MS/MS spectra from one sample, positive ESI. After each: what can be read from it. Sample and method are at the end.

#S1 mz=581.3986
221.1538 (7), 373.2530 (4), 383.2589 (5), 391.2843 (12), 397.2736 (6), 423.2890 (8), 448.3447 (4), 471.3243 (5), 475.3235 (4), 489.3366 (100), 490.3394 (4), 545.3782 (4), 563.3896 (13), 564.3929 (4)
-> Candidate ion formulas, none certain: C40H53O3+ 0.92. Under C40H53O3+: fragments: 563.3896 C40H51O2+, 489.3366 C33H45O3+, 471.3243 C33H43O2+, 423.2890 C28H39O3+, 397.2736 C26H37O3+, 383.2589 C25H35O3+, 221.1538 C14H21O2+. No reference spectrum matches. RT 24.0 min.

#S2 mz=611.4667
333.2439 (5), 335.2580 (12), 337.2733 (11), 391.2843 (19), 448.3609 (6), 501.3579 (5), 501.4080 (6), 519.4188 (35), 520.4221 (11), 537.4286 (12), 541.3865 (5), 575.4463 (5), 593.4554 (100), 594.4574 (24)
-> Ion formula probably C39H63O5+. (p = 0.65). RT 24.6 min.
Peak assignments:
- m/z 593.4554 C39H61O4+ (H2O lost)
- m/z 575.4463 C39H59O3+ (2 H2O lost)
- m/z 537.4286 C36H57O3+ (C3H6O2 lost)
- m/z 519.4188 C36H55O2+ (C3H8O3 lost)
- m/z 501.4080 C36H53O+
- m/z 501.3579 C31H49O5+
- m/z 391.2843 C24H39O4+
- m/z 337.2733 C21H37O3+
- m/z 335.2580 C21H35O3+

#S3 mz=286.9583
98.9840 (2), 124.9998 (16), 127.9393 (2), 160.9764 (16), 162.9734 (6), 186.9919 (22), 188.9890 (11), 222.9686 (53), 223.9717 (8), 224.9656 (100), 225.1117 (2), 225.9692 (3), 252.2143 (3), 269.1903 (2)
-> Ion formula probably C6H13Cl3O4P+. The selected precursor is its M+2 isotope peak. RT 22.3 min.

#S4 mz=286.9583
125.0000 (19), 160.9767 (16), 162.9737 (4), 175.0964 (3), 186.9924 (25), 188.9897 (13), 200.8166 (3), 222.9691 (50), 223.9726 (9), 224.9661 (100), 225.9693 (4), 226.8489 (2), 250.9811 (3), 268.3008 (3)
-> Reads as inorganic or metal-containing ion. (p = 0.80). RT 24.4 min.

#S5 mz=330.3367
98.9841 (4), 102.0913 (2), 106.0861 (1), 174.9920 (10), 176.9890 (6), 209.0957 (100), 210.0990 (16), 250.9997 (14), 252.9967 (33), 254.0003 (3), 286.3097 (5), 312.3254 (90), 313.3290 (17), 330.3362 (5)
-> C20H44NO2+; most likely C20H43NO2 as [M+H]+. No structure assigned. Some main peaks are unassigned, so the spectrum may be mixed. RT 23.2 min.

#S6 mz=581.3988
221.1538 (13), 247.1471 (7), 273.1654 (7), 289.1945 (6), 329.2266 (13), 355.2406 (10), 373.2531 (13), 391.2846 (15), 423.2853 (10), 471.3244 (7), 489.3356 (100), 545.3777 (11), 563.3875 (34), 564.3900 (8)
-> Neutral losses: H2O to 563.3875, 2 H2O to 545.3777. Candidate ion formulas, none certain: C32H57N2O5S+ 0.19. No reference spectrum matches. RT 25.4 min.

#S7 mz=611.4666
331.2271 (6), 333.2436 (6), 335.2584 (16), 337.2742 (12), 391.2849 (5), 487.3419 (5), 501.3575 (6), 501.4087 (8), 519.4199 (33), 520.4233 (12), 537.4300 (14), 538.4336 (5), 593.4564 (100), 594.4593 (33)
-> Ion formula probably C39H63O5+. (p = 0.65). RT 26.5 min.
Peak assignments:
- m/z 593.4564 C39H61O4+ (H2O lost)
- m/z 537.4300 C36H57O3+ (C3H6O2 lost)
- m/z 519.4199 C36H55O2+ (C3H8O3 lost)
- m/z 501.4087 C36H53O+
- m/z 501.3575 C31H49O5+
- m/z 487.3419 C30H47O5+
- m/z 391.2849 C24H39O4+
- m/z 337.2742 C21H37O3+
- m/z 335.2584 C21H35O3+
- m/z 331.2271 C21H31O3+

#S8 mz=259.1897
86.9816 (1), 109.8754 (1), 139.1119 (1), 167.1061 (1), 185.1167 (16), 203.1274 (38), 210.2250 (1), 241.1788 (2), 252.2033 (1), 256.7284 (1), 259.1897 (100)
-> Ion formula probably C14H27O4+. A better scan would help confirm this. (p = 0.79). RT 30.3 min.
Peak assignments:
- m/z 259.1897 C14H27O4+ precursor
- m/z 241.1788 C14H25O3+ (H2O lost)
- m/z 203.1274 C10H19O4+ (C4H8 lost)
- m/z 185.1167 C10H17O3+ (C4H10O lost)

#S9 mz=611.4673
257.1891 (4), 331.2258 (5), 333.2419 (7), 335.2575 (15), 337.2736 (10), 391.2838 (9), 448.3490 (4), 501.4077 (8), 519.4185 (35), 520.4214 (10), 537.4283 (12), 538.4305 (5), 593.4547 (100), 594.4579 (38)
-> Ion formula probably C39H63O5+. (p = 0.65). RT 27.7 min.
Peak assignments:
- m/z 593.4547 C39H61O4+ (H2O lost)
- m/z 519.4185 C36H55O2+ (C3H8O3 lost)
- m/z 501.4077 C36H53O+
- m/z 391.2838 C24H39O4+
- m/z 337.2736 C21H37O3+
- m/z 335.2575 C21H35O3+
- m/z 333.2419 C21H33O3+
- m/z 331.2258 C21H31O3+
- m/z 257.1891 C18H25O+

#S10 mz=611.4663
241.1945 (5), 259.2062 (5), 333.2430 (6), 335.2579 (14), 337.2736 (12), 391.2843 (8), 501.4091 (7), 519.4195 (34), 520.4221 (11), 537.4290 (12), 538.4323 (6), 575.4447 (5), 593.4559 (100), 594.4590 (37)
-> Ion formula probably C39H63O5+. (p = 0.65). RT 27.2 min.
Peak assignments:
- m/z 593.4559 C39H61O4+ (H2O lost)
- m/z 575.4447 C39H59O3+ (2 H2O lost)
- m/z 537.4290 C36H57O3+ (C3H6O2 lost)
- m/z 519.4195 C36H55O2+ (C3H8O3 lost)
- m/z 501.4091 C36H53O+
- m/z 391.2843 C24H39O4+
- m/z 337.2736 C21H37O3+
- m/z 335.2579 C21H35O3+
- m/z 333.2430 C21H33O3+
- m/z 259.2062 C18H27O+
- m/z 241.1945 C18H25+

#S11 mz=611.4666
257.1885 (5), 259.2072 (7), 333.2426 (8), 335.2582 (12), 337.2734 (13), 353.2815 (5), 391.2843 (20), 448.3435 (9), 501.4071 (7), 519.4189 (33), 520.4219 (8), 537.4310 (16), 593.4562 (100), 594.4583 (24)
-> Ion formula probably C39H63O5+. (p = 0.65). RT 24.0 min.
Peak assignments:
- m/z 593.4562 C39H61O4+ (H2O lost)
- m/z 537.4310 C36H57O3+ (C3H6O2 lost)
- m/z 519.4189 C36H55O2+ (C3H8O3 lost)
- m/z 391.2843 C24H39O4+
- m/z 337.2734 C21H37O3+
- m/z 335.2582 C21H35O3+
- m/z 333.2426 C21H33O3+

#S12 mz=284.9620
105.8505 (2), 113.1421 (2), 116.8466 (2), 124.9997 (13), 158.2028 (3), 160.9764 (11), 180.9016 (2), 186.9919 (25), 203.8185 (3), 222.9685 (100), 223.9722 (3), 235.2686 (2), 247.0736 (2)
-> [M+H]+ of C6H12Cl3O4P; a weak lead is Tris(2-chloroethyl) phosphate, O=P(OCCCl)(OCCCl)OCCCl or something close to it. (p = 0.56). RT 28.5 min.
Possible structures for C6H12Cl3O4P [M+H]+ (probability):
- Tris(2-chloroethyl) phosphate, O=P(OCCCl)(OCCCl)OCCCl (43%)
- not listed (57%)

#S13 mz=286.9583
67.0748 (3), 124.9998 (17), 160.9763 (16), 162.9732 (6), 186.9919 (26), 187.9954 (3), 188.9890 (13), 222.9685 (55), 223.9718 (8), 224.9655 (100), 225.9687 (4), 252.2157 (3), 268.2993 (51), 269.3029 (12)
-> Reads as inorganic or metal-containing ion. (p = 0.80). RT 23.6 min.

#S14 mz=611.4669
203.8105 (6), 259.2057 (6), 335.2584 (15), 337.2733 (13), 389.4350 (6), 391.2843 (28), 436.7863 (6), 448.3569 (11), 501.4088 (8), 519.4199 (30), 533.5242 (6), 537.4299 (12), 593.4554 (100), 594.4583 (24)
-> Ion formula probably C39H63O5+. (p = 0.65). RT 23.3 min.
Peak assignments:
- m/z 593.4554 C39H61O4+ (H2O lost)
- m/z 537.4299 C36H57O3+ (C3H6O2 lost)
- m/z 519.4199 C36H55O2+ (C3H8O3 lost)
- m/z 501.4088 C36H53O+
- m/z 391.2843 C24H39O4+
- m/z 337.2733 C21H37O3+
- m/z 335.2584 C21H35O3+
- m/z 259.2057 C18H27O+

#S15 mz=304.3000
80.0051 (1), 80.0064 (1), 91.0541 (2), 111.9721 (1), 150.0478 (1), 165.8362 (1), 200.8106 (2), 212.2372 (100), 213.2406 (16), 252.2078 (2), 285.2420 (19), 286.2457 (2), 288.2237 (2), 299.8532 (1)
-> The ion is C21H38N+. Likely class: Benzene and substituted derivatives. A better scan would help confirm this. (p = 0.95). RT 22.1 min.
Peak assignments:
- m/z 212.2372 C14H30N+ (C7H8 lost)

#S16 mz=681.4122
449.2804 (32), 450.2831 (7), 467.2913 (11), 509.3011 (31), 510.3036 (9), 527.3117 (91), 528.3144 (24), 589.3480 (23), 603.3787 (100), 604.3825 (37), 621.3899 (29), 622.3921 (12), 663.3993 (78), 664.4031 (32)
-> The ion is C42H58NaO6+. RT 30.1 min.

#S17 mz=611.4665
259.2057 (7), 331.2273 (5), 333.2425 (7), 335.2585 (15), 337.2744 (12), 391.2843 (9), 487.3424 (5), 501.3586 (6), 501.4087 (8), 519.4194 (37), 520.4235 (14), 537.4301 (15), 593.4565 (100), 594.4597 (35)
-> Ion formula probably C39H63O5+. (p = 0.65). RT 25.7 min.
Peak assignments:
- m/z 593.4565 C39H61O4+ (H2O lost)
- m/z 537.4301 C36H57O3+ (C3H6O2 lost)
- m/z 519.4194 C36H55O2+ (C3H8O3 lost)
- m/z 501.4087 C36H53O+
- m/z 501.3586 C31H49O5+
- m/z 487.3424 C30H47O5+
- m/z 391.2843 C24H39O4+
- m/z 337.2744 C21H37O3+
- m/z 335.2585 C21H35O3+
- m/z 333.2425 C21H33O3+
- m/z 331.2273 C21H31O3+
- m/z 259.2057 C18H27O+

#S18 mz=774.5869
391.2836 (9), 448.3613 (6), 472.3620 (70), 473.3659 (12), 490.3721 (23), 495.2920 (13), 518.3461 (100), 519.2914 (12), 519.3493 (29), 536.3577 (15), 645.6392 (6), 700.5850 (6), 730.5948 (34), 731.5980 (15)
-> Ion formula probably C46H80NO8+. RT 30.6 min.
Peak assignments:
- m/z 536.3577 C30H50NO7+
- m/z 518.3461 C30H48NO6+
- m/z 472.3620 C26H50NO6+
- m/z 391.2836 C24H39O4+

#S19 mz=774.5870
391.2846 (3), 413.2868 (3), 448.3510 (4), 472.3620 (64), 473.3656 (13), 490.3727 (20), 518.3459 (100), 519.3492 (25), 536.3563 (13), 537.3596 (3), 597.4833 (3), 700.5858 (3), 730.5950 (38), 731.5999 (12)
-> Ion formula probably C46H80NO8+. RT 31.7 min.

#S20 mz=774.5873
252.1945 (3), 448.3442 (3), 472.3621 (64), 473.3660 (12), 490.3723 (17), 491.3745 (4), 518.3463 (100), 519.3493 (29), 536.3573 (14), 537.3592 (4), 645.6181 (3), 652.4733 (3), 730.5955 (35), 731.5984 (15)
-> Ion formula probably C46H80NO8+. RT 32.5 min.
Peak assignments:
- m/z 536.3573 C30H50NO7+
- m/z 518.3463 C30H48NO6+
- m/z 490.3723 C26H52NO7+
- m/z 472.3621 C26H50NO6+

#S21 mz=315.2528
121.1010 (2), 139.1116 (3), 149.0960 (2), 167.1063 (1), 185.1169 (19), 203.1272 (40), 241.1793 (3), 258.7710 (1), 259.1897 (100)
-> [M+H]+ of C18H34O4, probably Dibutyl sebacate, CCCCOC(=O)CCCCCCCCC(=O)OCCCC. (p = 0.87). RT 30.3 min.
Possible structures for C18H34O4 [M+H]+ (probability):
- Dibutyl sebacate, CCCCOC(=O)CCCCCCCCC(=O)OCCCC (87%)
- not listed (13%)
Peak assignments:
- m/z 259.1897 C14H27O4+ (piece *OC(=O)CCCCCCCCC(=O)OCCCC)
- m/z 203.1272 C10H19O4+
- m/z 185.1169 C10H17O3+

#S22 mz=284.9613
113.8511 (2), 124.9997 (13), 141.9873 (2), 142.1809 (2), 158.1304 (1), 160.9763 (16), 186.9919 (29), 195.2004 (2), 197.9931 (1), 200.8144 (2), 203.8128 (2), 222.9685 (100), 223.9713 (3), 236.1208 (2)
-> [M+H]+ of C6H12Cl3O4P; best candidate, uncertain: Tris(2-chloroethyl) phosphate, O=P(OCCCl)(OCCCl)OCCCl. (p = 0.58). RT 24.2 min.
Possible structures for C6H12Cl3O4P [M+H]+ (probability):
- Tris(2-chloroethyl) phosphate, O=P(OCCCl)(OCCCl)OCCCl (58%)
- not listed (42%)

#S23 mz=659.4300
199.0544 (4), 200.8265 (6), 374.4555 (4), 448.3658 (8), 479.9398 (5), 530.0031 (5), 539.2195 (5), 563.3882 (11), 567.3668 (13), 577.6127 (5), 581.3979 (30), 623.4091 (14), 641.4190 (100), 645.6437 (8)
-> [M+H]+ of C42H58O6, probably Fucoxanthin, CC(=O)OC1CC(C)(C)C(=C=CC(C)=CC=CC(C)=CC=CC=C(C)C=CC=C(C)C(=O)CC23OC2(C)CC(O)CC3(C)C)C(C)(O)C1. (p = 0.88). RT 32.6 min.
Possible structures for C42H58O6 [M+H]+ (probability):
- Fucoxanthin, CC(=O)OC1CC(C)(C)C(=C=CC(C)=CC=CC(C)=CC=CC=C(C)C=CC=C(C)C(=O)CC23OC2(C)CC(O)CC3(C)C)C(C)(O)C1 (88%)
- not listed (12%)
Peak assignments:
- m/z 641.4190 C42H57O5+ (H2O lost)
- m/z 623.4091 C42H55O4+ (2 H2O lost)
- m/z 581.3979 C40H53O3+ (C2H6O3 lost)
- m/z 567.3668 C35H51O6+ (C7H8 lost)
- m/z 563.3882 C40H51O2+ (C2H8O4 lost)

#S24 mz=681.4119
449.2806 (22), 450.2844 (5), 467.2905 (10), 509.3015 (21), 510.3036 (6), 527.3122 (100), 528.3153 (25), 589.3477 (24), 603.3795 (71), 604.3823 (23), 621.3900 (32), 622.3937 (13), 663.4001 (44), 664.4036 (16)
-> Likely Fucoxanthin, CC(=O)OC1CC(C)(C)C(=C=CC(C)=CC=CC(C)=CC=CC=C(C)C=CC=C(C)C(=O)CC23OC2(C)CC(O)CC3(C)C)C(C)(O)C1 or a close isomer (C42H58O6, [M+Na]+). (p = 0.86). RT 32.7 min.
Possible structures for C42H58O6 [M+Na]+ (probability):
- Fucoxanthin, CC(=O)OC1CC(C)(C)C(=C=CC(C)=CC=CC(C)=CC=CC=C(C)C=CC=C(C)C(=O)CC23OC2(C)CC(O)CC3(C)C)C(C)(O)C1 (40%)
- CC(=O)OC1CC(C)(C)C2(C=CC(C)=CC=CC(C)=CC=CC=C(C)C=CC=C(C)C(=O)CC34OC3(C)CC(O)CC4(C)C)OC2(C)C1 (3%)
- not listed (57%)
Peak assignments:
- m/z 663.4001 C42H56NaO5+ (H2O lost)
- m/z 621.3900 C40H54NaO4+ (C2H4O2 lost)
- m/z 603.3795 C40H52NaO3+ (C2H6O3 lost)
- m/z 527.3122 C33H44NaO4+
- m/z 509.3015 C33H42NaO3+
- m/z 449.2806 C31H38NaO+

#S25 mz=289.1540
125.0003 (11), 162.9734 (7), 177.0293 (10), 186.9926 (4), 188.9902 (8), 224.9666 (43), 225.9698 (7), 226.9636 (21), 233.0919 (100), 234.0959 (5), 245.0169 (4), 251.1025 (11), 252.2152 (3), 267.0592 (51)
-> C12H27NaO4P+; most likely C12H27O4P as [M+Na]+. No structure assigned. Some main peaks are unassigned, so the spectrum may be mixed. RT 22.2 min.

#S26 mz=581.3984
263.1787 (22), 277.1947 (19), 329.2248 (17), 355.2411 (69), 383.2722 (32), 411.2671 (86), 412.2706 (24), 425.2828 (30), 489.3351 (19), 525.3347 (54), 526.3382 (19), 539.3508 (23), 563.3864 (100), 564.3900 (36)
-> C40H53O3+; most likely C40H52O3 as [M+H]+. No structure assigned. Likely class: Prenol lipids. (p = 0.75). RT 29.6 min.
Peak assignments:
- m/z 539.3508 C37H47O3+ (C3H6 lost)
- m/z 525.3347 C36H45O3+ (C4H8 lost)
- m/z 489.3351 C33H45O3+ (C7H8 lost)
- m/z 425.2828 C31H37O+
- m/z 411.2671 C30H35O+
- m/z 383.2722 C29H35+
- m/z 355.2411 C27H31+
- m/z 277.1947 C21H25+
- m/z 263.1787 C20H23+

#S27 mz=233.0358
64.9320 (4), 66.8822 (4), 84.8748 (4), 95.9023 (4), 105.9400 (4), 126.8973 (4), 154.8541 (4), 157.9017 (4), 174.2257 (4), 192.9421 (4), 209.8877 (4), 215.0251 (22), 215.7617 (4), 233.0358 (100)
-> Reads as inorganic or metal-containing ion. (p = 0.65). RT 22.4 min.

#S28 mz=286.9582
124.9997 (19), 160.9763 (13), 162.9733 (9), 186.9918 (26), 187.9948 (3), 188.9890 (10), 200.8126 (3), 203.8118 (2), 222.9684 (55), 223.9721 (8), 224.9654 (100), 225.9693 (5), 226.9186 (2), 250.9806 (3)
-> Ion formula probably C6H13Cl3O4P+. The selected precursor is its M+2 isotope peak. (p = 0.89). RT 21.8 min.

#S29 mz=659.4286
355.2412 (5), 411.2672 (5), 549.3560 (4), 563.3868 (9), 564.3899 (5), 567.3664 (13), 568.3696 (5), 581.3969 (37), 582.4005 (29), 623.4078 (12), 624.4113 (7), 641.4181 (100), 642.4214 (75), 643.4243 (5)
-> [M+H]+ of C42H58O6; best candidate, uncertain: Fucoxanthin, CC(=O)OC1CC(C)(C)C(=C=CC(C)=CC=CC(C)=CC=CC=C(C)C=CC=C(C)C(=O)CC23OC2(C)CC(O)CC3(C)C)C(C)(O)C1. RT 29.5 min.

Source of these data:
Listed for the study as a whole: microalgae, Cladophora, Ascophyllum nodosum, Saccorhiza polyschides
Acquired on: LTQ Orbitrap
Study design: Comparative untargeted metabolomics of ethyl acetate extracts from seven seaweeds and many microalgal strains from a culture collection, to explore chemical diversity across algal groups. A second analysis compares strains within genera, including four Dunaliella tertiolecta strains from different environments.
Sample metadata: strain: CCAP 927-19; extract: ethyl acetate; material: microalgal culture extract
Data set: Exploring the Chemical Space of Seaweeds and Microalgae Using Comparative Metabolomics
